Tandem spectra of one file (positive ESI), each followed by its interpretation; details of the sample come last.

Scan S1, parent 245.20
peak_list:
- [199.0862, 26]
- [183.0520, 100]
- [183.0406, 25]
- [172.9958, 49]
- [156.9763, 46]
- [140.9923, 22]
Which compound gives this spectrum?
Reads as inorganic or metal-containing ion. A better scan would help confirm this. Estimated probability 0.78. Observed at 7.7 min.

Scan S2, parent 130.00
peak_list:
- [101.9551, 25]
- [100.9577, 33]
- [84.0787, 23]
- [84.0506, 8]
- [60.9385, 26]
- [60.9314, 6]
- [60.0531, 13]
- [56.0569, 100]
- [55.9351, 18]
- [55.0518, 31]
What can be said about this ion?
Reads as inorganic or metal-containing ion. A better scan would help confirm this. Estimated probability 0.78. Observed at 7.7 min.

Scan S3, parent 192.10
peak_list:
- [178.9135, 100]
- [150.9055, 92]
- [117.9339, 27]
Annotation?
Reads as inorganic or metal-containing ion. A better scan would help confirm this. Estimated probability 0.78. Observed at 7.7 min.

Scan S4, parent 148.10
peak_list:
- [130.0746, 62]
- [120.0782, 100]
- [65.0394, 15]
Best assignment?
Reads as inorganic or metal-containing ion. A better scan would help confirm this. Estimated probability 0.78. Observed at 7.7 min.

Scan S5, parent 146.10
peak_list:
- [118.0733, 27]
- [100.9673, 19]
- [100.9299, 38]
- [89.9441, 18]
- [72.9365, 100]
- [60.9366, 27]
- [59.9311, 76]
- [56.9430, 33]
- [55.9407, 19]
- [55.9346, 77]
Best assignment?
Reads as inorganic or metal-containing ion. Estimated probability 0.80. Observed at 7.7 min.

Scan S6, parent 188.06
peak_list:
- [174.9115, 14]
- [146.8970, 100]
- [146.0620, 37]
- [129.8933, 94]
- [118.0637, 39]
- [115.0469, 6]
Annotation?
Reads as inorganic or metal-containing ion. A better scan would help confirm this. Estimated probability 0.78. Observed at 7.7 min.

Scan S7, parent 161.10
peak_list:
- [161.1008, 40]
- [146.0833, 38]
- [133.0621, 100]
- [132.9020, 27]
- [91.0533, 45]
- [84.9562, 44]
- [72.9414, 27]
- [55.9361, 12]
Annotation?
Reads as inorganic or metal-containing ion. A better scan would help confirm this. Estimated probability 0.78. Observed at 7.7 min.

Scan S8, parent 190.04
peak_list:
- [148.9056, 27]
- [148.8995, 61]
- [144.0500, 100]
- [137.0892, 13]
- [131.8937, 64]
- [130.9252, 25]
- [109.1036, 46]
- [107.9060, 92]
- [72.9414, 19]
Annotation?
Reads as inorganic or metal-containing ion. A better scan would help confirm this. Estimated probability 0.78. Observed at 7.7 min.

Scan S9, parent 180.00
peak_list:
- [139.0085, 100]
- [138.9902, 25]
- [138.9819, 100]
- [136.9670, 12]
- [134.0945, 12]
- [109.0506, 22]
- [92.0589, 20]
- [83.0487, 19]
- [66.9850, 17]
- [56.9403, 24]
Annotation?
Reads as inorganic or metal-containing ion. A better scan would help confirm this. Estimated probability 0.78. Observed at 7.7 min.

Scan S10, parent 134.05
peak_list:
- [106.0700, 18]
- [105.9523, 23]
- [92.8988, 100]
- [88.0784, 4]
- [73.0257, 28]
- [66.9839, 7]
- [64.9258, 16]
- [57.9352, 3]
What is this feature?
Reads as inorganic or metal-containing ion. Estimated probability 0.80. Observed at 7.7 min.

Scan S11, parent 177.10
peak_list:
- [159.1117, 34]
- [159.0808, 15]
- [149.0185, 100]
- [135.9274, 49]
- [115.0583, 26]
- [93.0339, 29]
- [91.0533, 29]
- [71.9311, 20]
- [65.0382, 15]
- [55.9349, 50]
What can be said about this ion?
Reads as inorganic or metal-containing ion. A better scan would help confirm this. Estimated probability 0.78. Observed at 7.7 min.

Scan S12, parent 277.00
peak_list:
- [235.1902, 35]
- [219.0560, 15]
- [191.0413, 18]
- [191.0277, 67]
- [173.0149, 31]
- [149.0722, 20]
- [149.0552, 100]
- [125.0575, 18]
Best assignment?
Reads as inorganic or metal-containing ion. A better scan would help confirm this. Estimated probability 0.78. Observed at 7.7 min.

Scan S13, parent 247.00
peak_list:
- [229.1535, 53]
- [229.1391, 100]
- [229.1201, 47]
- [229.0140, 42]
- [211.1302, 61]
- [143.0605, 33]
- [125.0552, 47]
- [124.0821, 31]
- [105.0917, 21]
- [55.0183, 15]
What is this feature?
Reads as inorganic or metal-containing ion. A better scan would help confirm this. Estimated probability 0.78. Observed at 7.7 min.

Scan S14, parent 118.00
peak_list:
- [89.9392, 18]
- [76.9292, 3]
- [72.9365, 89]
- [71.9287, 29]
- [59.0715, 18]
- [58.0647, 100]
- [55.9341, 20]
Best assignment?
Reads as inorganic or metal-containing ion. Estimated probability 0.80. Observed at 7.7 min.

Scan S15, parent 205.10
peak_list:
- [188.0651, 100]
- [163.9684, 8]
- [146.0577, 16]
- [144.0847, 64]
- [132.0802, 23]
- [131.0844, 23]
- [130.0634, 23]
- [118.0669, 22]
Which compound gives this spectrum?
Reads as inorganic or metal-containing ion. A better scan would help confirm this. Estimated probability 0.78. Observed at 7.7 min.

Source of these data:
Source: Mus musculus
Acquired on: ABI Sciex 5600 TripleTOF
Material: serum
Genotype: wild type
Treatment: none (chow diet)
Dataset: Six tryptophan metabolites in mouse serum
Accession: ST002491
